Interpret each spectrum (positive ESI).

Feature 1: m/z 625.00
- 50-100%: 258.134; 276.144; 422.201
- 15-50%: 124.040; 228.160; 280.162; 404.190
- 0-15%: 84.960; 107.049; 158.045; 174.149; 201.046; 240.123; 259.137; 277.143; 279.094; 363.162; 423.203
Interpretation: Reads as inorganic or metal-containing ion. This scan alone may not settle the call. Confidence 0.78. Observed at 2.5 min.

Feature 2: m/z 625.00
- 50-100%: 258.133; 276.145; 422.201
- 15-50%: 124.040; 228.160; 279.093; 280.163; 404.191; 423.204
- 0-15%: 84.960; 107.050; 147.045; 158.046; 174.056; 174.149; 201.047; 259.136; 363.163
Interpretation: Reads as inorganic or metal-containing ion. This scan alone may not settle the call. Confidence 0.78. Observed at 2.5 min.

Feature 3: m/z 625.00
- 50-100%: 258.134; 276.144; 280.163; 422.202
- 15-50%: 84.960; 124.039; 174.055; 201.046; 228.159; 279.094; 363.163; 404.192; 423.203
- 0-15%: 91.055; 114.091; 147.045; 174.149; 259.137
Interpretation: Reads as inorganic or metal-containing ion. This scan alone may not settle the call. Confidence 0.78. Observed at 2.5 min.

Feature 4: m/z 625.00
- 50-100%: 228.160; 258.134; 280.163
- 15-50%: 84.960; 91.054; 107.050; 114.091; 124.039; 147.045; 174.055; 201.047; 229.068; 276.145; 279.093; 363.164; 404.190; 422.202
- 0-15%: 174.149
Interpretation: Reads as inorganic or metal-containing ion. This scan alone may not settle the call. Confidence 0.78. Observed at 2.5 min.

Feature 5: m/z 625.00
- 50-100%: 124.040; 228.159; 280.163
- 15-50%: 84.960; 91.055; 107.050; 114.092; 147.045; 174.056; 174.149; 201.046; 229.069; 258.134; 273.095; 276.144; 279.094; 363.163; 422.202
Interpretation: Reads as inorganic or metal-containing ion. This scan alone may not settle the call. Confidence 0.78. Observed at 2.5 min.

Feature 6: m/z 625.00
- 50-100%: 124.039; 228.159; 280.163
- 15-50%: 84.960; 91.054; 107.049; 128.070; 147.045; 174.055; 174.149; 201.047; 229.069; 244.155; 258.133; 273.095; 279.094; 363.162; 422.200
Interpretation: Reads as inorganic or metal-containing ion. This scan alone may not settle the call. Confidence 0.78. Observed at 2.5 min.

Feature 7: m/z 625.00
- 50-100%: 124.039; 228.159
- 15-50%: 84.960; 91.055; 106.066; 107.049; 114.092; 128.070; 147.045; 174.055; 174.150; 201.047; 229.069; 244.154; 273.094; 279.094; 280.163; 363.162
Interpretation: Reads as inorganic or metal-containing ion. This scan alone may not settle the call. Confidence 0.78. Observed at 2.5 min.

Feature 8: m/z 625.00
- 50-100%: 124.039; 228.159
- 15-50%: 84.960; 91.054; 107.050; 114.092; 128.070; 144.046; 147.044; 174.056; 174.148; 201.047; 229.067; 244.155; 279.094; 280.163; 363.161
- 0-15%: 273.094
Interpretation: Reads as inorganic or metal-containing ion. This scan alone may not settle the call. Confidence 0.78. Observed at 2.5 min.

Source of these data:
Source given for the study: cover crops
Method: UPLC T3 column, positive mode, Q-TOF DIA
Setting: hydroponic
Material: root exudate
Data set: CoverCrop RootExudates LCMS/MS DIA
